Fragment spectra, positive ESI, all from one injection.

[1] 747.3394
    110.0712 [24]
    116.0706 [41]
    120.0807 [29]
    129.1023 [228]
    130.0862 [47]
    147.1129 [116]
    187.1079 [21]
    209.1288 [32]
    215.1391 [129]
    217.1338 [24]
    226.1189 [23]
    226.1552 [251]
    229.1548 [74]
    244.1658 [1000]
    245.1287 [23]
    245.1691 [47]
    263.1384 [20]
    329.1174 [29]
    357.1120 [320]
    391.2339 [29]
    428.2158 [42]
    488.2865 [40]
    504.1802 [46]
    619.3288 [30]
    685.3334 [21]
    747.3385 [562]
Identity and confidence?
Small ions: 147.1129 C6H15N2O2+, 129.1023 C6H13N2O+. Retention 3.4 min.

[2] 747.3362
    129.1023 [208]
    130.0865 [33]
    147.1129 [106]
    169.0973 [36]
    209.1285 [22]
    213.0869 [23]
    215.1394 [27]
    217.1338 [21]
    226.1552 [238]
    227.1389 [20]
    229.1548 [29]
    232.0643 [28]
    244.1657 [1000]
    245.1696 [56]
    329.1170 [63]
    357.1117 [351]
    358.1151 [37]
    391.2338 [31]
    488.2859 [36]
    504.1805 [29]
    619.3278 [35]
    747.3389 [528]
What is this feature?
Small ions: 147.1129 C6H15N2O2+, 129.1023 C6H13N2O+. Retention 3.5 min.

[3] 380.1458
    100.0757 [108] C5H10NO+
    101.0597 [8]
    121.0285 [38] C7H5O2+
    127.0866 [10]
    128.0706 [180] C6H10NO2+
    129.1023 [11]
    130.0863 [9]
    134.0601 [19] C8H8NO+
    145.0972 [12]
    162.0550 [101] C9H8NO2+
    163.1077 [19] C6H15N2O3+
    175.1078 [24] C7H15N2O3+
    178.0499 [59] C9H8NO3+
    190.0499 [30] C10H8NO3+
    207.0765 [37] C10H11N2O3+
    208.0606 [151] C10H10NO4+
    214.1191 [9]
    215.1026 [8]
    232.1294 [39] C9H18N3O4+
    334.1400 [41] C16H20N3O5+
    352.1505 [343] C16H22N3O6+
    353.1531 [28]
    362.1349 [17] C17H20N3O6+
    380.1454 [1000] C17H22N3O7+ precursor
Annotation?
C17H22N3O7+; most likely C17H21N3O7 as [M+H]+. No structure assigned. Confidence 0.88. Retention 3.6 min.
Possible structures for C17H21N3O7 [M+H]+ (probability): O=CN(O)CCCCC(NC(=O)C1COC(c2ccccc2O)=N1)C(=O)O (in silico) 0.10 | not listed 0.90

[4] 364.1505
    101.0598 [10]
    112.0758 [354] C6H10NO+
    113.0792 [12]
    116.0707 [8]
    121.0284 [30] C7H5O2+
    129.1022 [16] C6H13N2O+
    145.0495 [8]
    162.0551 [42] C9H8NO2+
    175.1079 [14]
    178.0500 [39] C9H8NO3+
    187.1078 [20] C8H15N2O3+
    190.0498 [14] C10H8NO3+
    199.1076 [10]
    207.0765 [62] C10H11N2O3+
    208.0605 [57] C10H10NO4+
    216.1344 [30] C9H18N3O3+
    244.1296 [13]
    318.1451 [61] C16H20N3O4+
    336.1556 [64] C16H22N3O5+
    346.1407 [17] C17H20N3O5+
    364.1505 [1000] C17H22N3O6+ precursor
What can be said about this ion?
Tentatively Transvalencin Z, O=CNCCCCC(NC(=O)C1COC(c2ccccc2O)=N1)C(=O)O (C17H21N3O6, [M+H]+). Class: Carboxylic acids and derivatives. Confidence 0.52. Retention 3.7 min.
Possible structures for C17H21N3O6 [M+H]+ (probability): Transvalencin Z, O=CNCCCCC(NC(=O)C1COC(c2ccccc2O)=N1)C(=O)O 0.52 | not listed 0.48

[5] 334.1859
    101.0598 [913] C5H9O2+
    109.0649 [524] C7H9O+
    109.1012 [92] C8H13+
    111.0440 [258] C6H7O2+
    111.0805 [471] C7H11O+
    113.0598 [1000] C6H9O2+
    113.0960 [55] C7H13O+
    115.0754 [579] C6H11O2+
    120.0808 [98]
    121.0649 [106] C8H9O+
    121.1013 [83] C9H13+
    123.0805 [447] C8H11O+
    125.0598 [154] C7H9O2+
    127.0753 [103] C7H11O2+
    131.0704 [814] C6H11O3+
    135.0806 [44] C9H11O+
    137.0961 [255] C9H13O+
    139.0753 [115] C8H11O2+
    141.0911 [178] C8H13O2+
    142.0988 [52]
    142.1226 [87]
    145.0501 [49] C6H9O4+
    149.0599 [405] C9H9O2+
    153.0907 [48] C9H13O2+
    155.1067 [204] C9H15O2+
    165.0912 [102] C10H13O2+
    166.0862 [45] C9H12NO2+
    167.0705 [114] C9H11O3+
    169.0861 [544] C9H13O3+
    171.1019 [179] C9H15O3+
    179.1073 [42] C11H15O2+
    267.1594 [45]
    293.1001 [42]
    293.1359 [118]
    294.1075 [47]
    334.1869 [73] C15H28NO7+ precursor
What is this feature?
C15H28NO7+; most likely C15H24O7 as [M+NH4]+. No structure assigned. Confidence 0.87. Retention 4.4 min.

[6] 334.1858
    101.0598 [868] C5H9O2+
    109.0649 [346] C7H9O+
    109.1011 [61] C8H13+
    111.0441 [251] C6H7O2+
    111.0805 [348] C7H11O+
    113.0598 [1000] C6H9O2+
    113.0957 [43] C7H13O+
    115.0755 [463] C6H11O2+
    121.0649 [139] C8H9O+
    121.1011 [98] C9H13+
    123.0805 [400] C8H11O+
    124.0838 [51]
    125.0598 [188] C7H9O2+
    125.0962 [53] C8H13O+
    127.0753 [81] C7H11O2+
    131.0703 [373] C6H11O3+
    137.0963 [157] C9H13O+
    139.0754 [76] C8H11O2+
    141.0910 [132] C8H13O2+
    147.0806 [58] C10H11O+
    149.0598 [405] C9H9O2+
    150.0629 [42]
    153.0913 [76] C9H13O2+
    155.1067 [106] C9H15O2+
    165.0913 [76] C10H13O2+
    167.0703 [119] C9H11O3+
    169.0861 [422] C9H13O3+
    171.1019 [192] C9H15O3+
    179.1063 [66] C11H15O2+
    187.0972 [41] C9H15O4+
    193.1232 [40]
    293.1361 [99]
    293.1721 [49]
    294.0913 [47]
    299.1488 [35]
    334.1857 [118] C15H28NO7+ precursor
Annotation?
C15H28NO7+; most likely C15H24O7 as [M+NH4]+. No structure assigned. Confidence 0.87. Retention 4.6 min.

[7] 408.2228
    101.0598 [768] C5H9O2+
    103.0391 [45] C4H7O3+
    105.0700 [44] C8H9+
    109.0649 [586] C7H9O+
    109.1011 [117] C8H13+
    111.0441 [317] C6H7O2+
    111.0806 [283] C7H11O+
    113.0598 [1000] C6H9O2+
    113.0963 [41] C7H13O+
    114.0635 [41]
    115.0754 [703] C6H11O2+
    118.9818 [46]
    121.1013 [115] C9H13+
    123.0419 [45]
    123.0805 [396] C8H11O+
    125.0597 [160] C7H9O2+
    127.0754 [167] C7H11O2+
    129.0545 [49] C6H9O3+
    131.0703 [480] C6H11O3+
    137.0960 [137] C9H13O+
    139.0757 [66] C8H11O2+
    139.1118 [42] C9H15O+
    141.0910 [134] C8H13O2+
    143.0703 [53] C7H11O3+
    145.0496 [163] C6H9O4+
    155.1065 [68] C9H15O2+
    157.0860 [62] C8H13O3+
    165.0913 [79] C10H13O2+
    169.0861 [288] C9H13O3+
    171.1016 [120] C9H15O3+
    177.1276 [49] C12H17O+
    179.1068 [77] C11H15O2+
    193.9261 [41]
    223.8322 [41]
    307.2303 [44]
    408.2239 [57] C18H34NO9+ precursor
Identity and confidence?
C18H34NO9+; most likely C18H30O9 as [M+NH4]+. No structure assigned. Confidence 0.76. Retention 4.7 min.

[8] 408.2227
    101.0598 [793] C5H9O2+
    103.0390 [69] C4H7O3+
    107.0855 [48] C8H11+
    109.0649 [562] C7H9O+
    109.1012 [169] C8H13+
    111.0442 [295] C6H7O2+
    111.0805 [335] C7H11O+
    113.0598 [1000] C6H9O2+
    114.0634 [60]
    114.0673 [55]
    115.0755 [756] C6H11O2+
    119.0854 [103] C9H11+
    121.1012 [178] C9H13+
    123.0805 [470] C8H11O+
    125.0599 [220] C7H9O2+
    127.0754 [100] C7H11O2+
    131.0703 [403] C6H11O3+
    135.0804 [52] C9H11O+
    137.0963 [182] C9H13O+
    139.0753 [131] C8H11O2+
    139.1118 [62] C9H15O+
    141.0910 [99] C8H13O2+
    145.0494 [121] C6H9O4+
    147.0805 [70] C10H11O+
    153.0912 [45] C9H13O2+
    155.1068 [158] C9H15O2+
    157.0860 [65] C8H13O3+
    165.0910 [110] C10H13O2+
    167.0708 [46] C9H11O3+
    169.0861 [295] C9H13O3+
    171.1016 [156] C9H15O3+
    179.1069 [66] C11H15O2+
    243.9452 [41]
    313.6740 [42]
    313.6939 [44]
    408.2224 [54] C18H34NO9+ precursor
Which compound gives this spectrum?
C18H34NO9+; most likely C18H30O9 as [M+NH4]+. No structure assigned. Confidence 0.76. Retention 4.8 min.

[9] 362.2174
    100.0475 [71]
    101.0598 [828] C5H9O2+
    107.0854 [74] C8H11+
    107.9667 [62]
    109.0648 [189] C7H9O+
    109.1012 [140] C8H13+
    111.0442 [78] C6H7O2+
    111.0806 [695] C7H11O+
    113.0598 [1000] C6H9O2+
    115.0755 [474] C6H11O2+
    119.0855 [73] C9H11+
    121.1013 [108] C9H13+
    123.0804 [661] C8H11O+
    123.1169 [86] C9H15+
    125.0594 [70] C7H9O2+
    125.0961 [145] C8H13O+
    131.0704 [225] C6H11O3+
    137.0962 [208] C9H13O+
    137.1684 [60]
    139.0755 [130] C8H11O2+
    141.0910 [284] C8H13O2+
    155.1065 [139] C9H15O2+
    157.0860 [417] C8H13O3+
    163.1122 [71] C11H15O+
    169.0859 [278] C9H13O3+
    179.1068 [107] C11H15O2+
    181.1220 [86] C11H17O2+
    197.1178 [68] C11H17O3+
    203.1322 [62]
    285.3107 [58]
    286.1625 [59]
    313.6982 [77]
What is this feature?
C17H32NO7+; most likely C17H28O7 as [M+NH4]+. No structure assigned. Confidence 0.75. Retention 6.1 min.

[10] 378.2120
    101.0598 [839] C5H9O2+
    107.0857 [120] C8H11+
    109.0649 [242] C7H9O+
    109.1013 [130] C8H13+
    111.0440 [113] C6H7O2+
    111.0806 [580] C7H11O+
    113.0598 [789] C6H9O2+
    115.0755 [1000] C6H11O2+
    119.0855 [69] C9H11+
    121.1013 [95] C9H13+
    123.0805 [637] C8H11O+
    124.0885 [83]
    125.0596 [256] C7H9O2+
    125.0961 [104] C8H13O+
    127.0754 [92] C7H11O2+
    129.0908 [74] C7H13O2+
    131.0704 [373] C6H11O3+
    133.1012 [62] C10H13+
    135.1165 [84] C10H15+
    135.8436 [64]
    137.0962 [184] C9H13O+
    139.0753 [195] C8H11O2+
    139.1124 [61] C9H15O+
    141.0549 [76] C7H9O3+
    141.0911 [656] C8H13O2+
    142.0990 [408]
    155.1066 [90] C9H15O2+
    157.0859 [78] C8H13O3+
    169.0860 [114] C9H13O3+
    177.1281 [109] C12H17O+
    226.8625 [63]
    248.1490 [53] C11H22NO5+
    337.1627 [189]
    378.2128 [196] C17H32NO8+ precursor
What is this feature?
Best ion formula, uncertain: C17H32NO8+. Confidence 0.58. Retention 6.4 min.

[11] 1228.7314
    123.0807 [68] C8H11O+
    153.0346 [51]
    297.2703 [50]
    363.0930 [50]
    386.3537 [189] C25H44N3+
    450.3539 [55] C22H48N3O6+
    484.6825 [60]
    523.6528 [50]
    553.7607 [61]
    561.3572 [52]
    727.1468 [60]
    846.8752 [58]
    914.9108 [64]
    940.9747 [54]
    1044.7104 [86]
    1062.7133 [110]
    1080.7307 [150] C58H102N3O15+
    1086.7147 [177]
    1098.7435 [94] C58H104N3O16+
    1104.7274 [469] C60H102N3O15+
    1105.7335 [108]
    1106.7091 [76] C59H100N3O16+
    1122.7389 [903] C60H104N3O16+
    1123.7421 [187]
    1130.7112 [106]
    1140.7517 [582] C60H106N3O17+
    1141.7516 [125]
    1142.7350 [102] C59H104N3O18+
    1148.7213 [149] C61H102N3O17+
    1166.7321 [934] C61H104N3O18+
    1167.7252 [86]
    1184.7433 [811] C61H106N3O19+
    1185.7402 [156]
    1210.7202 [243] C62H104N3O20+
    1228.7314 [1000] C62H106N3O21+ precursor
Annotation?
[M+H]+ of C62H105N3O21; a weak lead is Niphimycin E, CNC(=N)NCCCC=CCCCC(C)CC(C)C1OC(=O)C(C)C(O)C=CC(C)C(O)CC(O)C(C)C(O)CCC(C)C(OC(=O)CC(=O)O)CC2(O)OC(CC(OC(=O)CC(=O)O)CC(O)CC(O)C(C)C(O)C=CC=CC1C)CC(O)C2O or something close to it. Confidence 0.51. Retention 6.4 min.
Possible structures for C62H105N3O21 [M+H]+ (probability): 19-O-malonylniphimycin, CNC(=N)NCCCC=CCCCC(C)CC(C)C1OC(=O)C(C)C(O)C=CC(C)C(O)CC(O)C(C)C(O)CCC(C)C(O)CC2(O)OC(CC(OC(=O)CC(=O)O)CC(O)CC(O)C(C)C(O)C=CC=CC1C)CC(OC(=O)CC(=O)O)C2O 0.16 | Niphimycin D, CN=C(N)NCCCC=CCCCC(C)CC(C)C1OC(=O)C(C)C(O)C=CC(C)C(O)CC(O)C(C)C(O)CCC(C)C(O)CC2(O)OC(CC(O)CC(OC(=O)CC(=O)O)CC(O)C(C)C(O)C=CC=CC1C)CC(OC(=O)CC(=O)O)C2O 0.09 | Niphimycin E, CNC(=N)NCCCC=CCCCC(C)CC(C)C1OC(=O)C(C)C(O)C=CC(C)C(O)CC(O)C(C)C(O)CCC(C)C(OC(=O)CC(=O)O)CC2(O)OC(CC(OC(=O)CC(=O)O)CC(O)CC(O)C(C)C(O)C=CC=CC1C)CC(O)C2O 0.04 | CNC(=N)NCCCC=CCCCC(C)CC(C)C1OC(=O)C(C)C(O)C=CC(C)C(O)CC(O)C(C)C(O)CCC(C)C(O)CC2(O)OC(CC(OC(=O)CC(=O)O)CC(O)CC(O)C(C)C(O)C=CC=CC1C)CC(O)C2OC(=O)CC(=O)O 0.03 | not listed 0.68

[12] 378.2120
    100.0475 [65]
    101.0598 [629] C5H9O2+
    107.0856 [156] C8H11+
    109.0650 [198] C7H9O+
    109.1012 [194] C8H13+
    110.9463 [60]
    111.0441 [89] C6H7O2+
    111.0806 [641] C7H11O+
    113.0598 [772] C6H9O2+
    115.0755 [1000] C6H11O2+
    121.1013 [143] C9H13+
    123.0805 [607] C8H11O+
    124.0882 [104]
    125.0598 [257] C7H9O2+
    127.0753 [133] C7H11O2+
    131.0704 [291] C6H11O3+
    133.1013 [96] C10H13+
    137.0961 [182] C9H13O+
    139.0752 [162] C8H11O2+
    141.0544 [68] C7H9O3+
    141.0911 [766] C8H13O2+
    142.0938 [62]
    142.0988 [259]
    143.0701 [84] C7H11O3+
    153.0916 [81] C9H13O2+
    155.1067 [131] C9H15O2+
    157.0859 [181] C8H13O3+
    158.1253 [58]
    165.0914 [67] C10H13O2+
    169.0860 [140] C9H13O3+
    218.8154 [61]
    337.1629 [77]
    378.2122 [264] C17H32NO8+ precursor
What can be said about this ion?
Best ion formula, uncertain: C17H32NO8+. Confidence 0.58. Retention 6.5 min.

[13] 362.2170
    101.0599 [610] C5H9O2+
    107.0854 [207] C8H11+
    109.0648 [331] C7H9O+
    109.1011 [236] C8H13+
    111.0443 [147] C6H7O2+
    111.0805 [875] C7H11O+
    113.0598 [1000] C6H9O2+
    115.0755 [443] C6H11O2+
    121.1014 [206] C9H13+
    123.0804 [707] C8H11O+
    123.1169 [171] C9H15+
    125.0598 [167] C7H9O2+
    125.0960 [117] C8H13O+
    127.0756 [103] C7H11O2+
    131.0703 [217] C6H11O3+
    135.1171 [162] C10H15+
    137.0959 [214] C9H13O+
    139.0754 [98] C8H11O2+
    141.0907 [214] C8H13O2+
    146.8448 [91]
    151.0840 [136]
    153.0913 [133] C9H13O2+
    155.1066 [76] C9H15O2+
    157.0861 [379] C8H13O3+
    165.0907 [92] C10H13O2+
    169.0860 [331] C9H13O3+
    172.2214 [89]
    181.1223 [168] C11H17O2+
    183.1015 [111] C10H15O3+
    207.1101 [143]
    235.1315 [99]
    259.3163 [100]
    321.1309 [118]
    321.1665 [214]
What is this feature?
C17H32NO7+; most likely C17H28O7 as [M+NH4]+. No structure assigned. Confidence 0.76. Retention 6.5 min.

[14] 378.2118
    101.0598 [706] C5H9O2+
    103.0388 [94] C4H7O3+
    107.0856 [136] C8H11+
    109.0649 [352] C7H9O+
    109.1012 [145] C8H13+
    111.0807 [535] C7H11O+
    113.0598 [1000] C6H9O2+
    115.0755 [581] C6H11O2+
    119.0856 [119] C9H11+
    121.1012 [137] C9H13+
    123.0805 [759] C8H11O+
    125.0598 [195] C7H9O2+
    125.0961 [69] C8H13O+
    131.0704 [413] C6H11O3+
    135.1171 [58] C10H15+
    137.0962 [200] C9H13O+
    139.0755 [207] C8H11O2+
    141.0548 [78] C7H9O3+
    141.0910 [467] C8H13O2+
    142.0988 [208]
    149.0963 [71] C10H13O+
    153.0915 [61] C9H13O2+
    155.0700 [75] C8H11O3+
    155.1067 [165] C9H15O2+
    157.0861 [111] C8H13O3+
    169.0860 [165] C9H13O3+
    179.1067 [63] C11H15O2+
    183.1013 [64] C10H15O3+
    185.0807 [69] C9H13O4+
    190.0948 [62]
    297.2274 [66]
    298.9342 [69]
    305.1360 [75]
    337.1257 [93]
    337.1634 [79]
    378.2127 [127] C17H32NO8+ precursor
What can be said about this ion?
Best ion formula, uncertain: C17H32NO8+. Confidence 0.58. Retention 6.7 min.

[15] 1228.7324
    103.9436 [55]
    136.0757 [55] C8H10NO+
    244.1791 [55]
    263.7168 [49]
    386.3543 [102]
    398.0347 [53] C15H12NO12+
    775.6943 [67]
    903.0536 [73]
    1026.7001 [69]
    1044.7106 [128]
    1062.7170 [122]
    1086.4333 [70]
    1104.7271 [156] C60H102N3O15+
    1106.7046 [88]
    1122.7438 [535] C60H104N3O16+
    1123.7433 [88]
    1140.7502 [529] C60H106N3O17+
    1141.7538 [110]
    1148.7198 [84] C61H102N3O17+
    1166.7299 [486] C61H104N3O18+
    1184.6134 [81]
    1184.7400 [871] C61H106N3O19+
    1185.7450 [239]
    1192.7102 [125] C62H102N3O19+
    1210.7241 [448] C62H104N3O20+
    1211.7220 [80]
    1228.7325 [1000] C62H106N3O21+ precursor
Annotation?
[M+H]+ of C62H105N3O21; a weak lead is Niphimycin E, CNC(=N)NCCCC=CCCCC(C)CC(C)C1OC(=O)C(C)C(O)C=CC(C)C(O)CC(O)C(C)C(O)CCC(C)C(OC(=O)CC(=O)O)CC2(O)OC(CC(OC(=O)CC(=O)O)CC(O)CC(O)C(C)C(O)C=CC=CC1C)CC(O)C2O or something close to it. Confidence 0.51. Retention 6.7 min.
Possible structures for C62H105N3O21 [M+H]+ (probability): 19-O-malonylniphimycin, CNC(=N)NCCCC=CCCCC(C)CC(C)C1OC(=O)C(C)C(O)C=CC(C)C(O)CC(O)C(C)C(O)CCC(C)C(O)CC2(O)OC(CC(OC(=O)CC(=O)O)CC(O)CC(O)C(C)C(O)C=CC=CC1C)CC(OC(=O)CC(=O)O)C2O 0.16 | Niphimycin D, CN=C(N)NCCCC=CCCCC(C)CC(C)C1OC(=O)C(C)C(O)C=CC(C)C(O)CC(O)C(C)C(O)CCC(C)C(O)CC2(O)OC(CC(O)CC(OC(=O)CC(=O)O)CC(O)C(C)C(O)C=CC=CC1C)CC(OC(=O)CC(=O)O)C2O 0.09 | Niphimycin E, CNC(=N)NCCCC=CCCCC(C)CC(C)C1OC(=O)C(C)C(O)C=CC(C)C(O)CC(O)C(C)C(O)CCC(C)C(OC(=O)CC(=O)O)CC2(O)OC(CC(OC(=O)CC(=O)O)CC(O)CC(O)C(C)C(O)C=CC=CC1C)CC(O)C2O 0.04 | CNC(=N)NCCCC=CCCCC(C)CC(C)C1OC(=O)C(C)C(O)C=CC(C)C(O)CC(O)C(C)C(O)CCC(C)C(O)CC2(O)OC(CC(OC(=O)CC(=O)O)CC(O)CC(O)C(C)C(O)C=CC=CC1C)CC(O)C2OC(=O)CC(=O)O 0.03 | not listed 0.68

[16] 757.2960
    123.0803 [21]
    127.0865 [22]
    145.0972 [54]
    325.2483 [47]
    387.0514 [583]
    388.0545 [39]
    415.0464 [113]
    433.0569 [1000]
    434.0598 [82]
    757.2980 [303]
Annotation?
Small ions: 145.0972 C6H13N2O2+. Formula candidates: C41H45N2O12+ 0.12. Retention 7.5 min.

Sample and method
Organism: Streptomyces sp.
Mass spectrometer: Q Exactive
Medium: ISP-2 agar
Extract: methanol
Material: culture extract
Method: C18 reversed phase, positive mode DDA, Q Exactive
Time: 14 days
Title: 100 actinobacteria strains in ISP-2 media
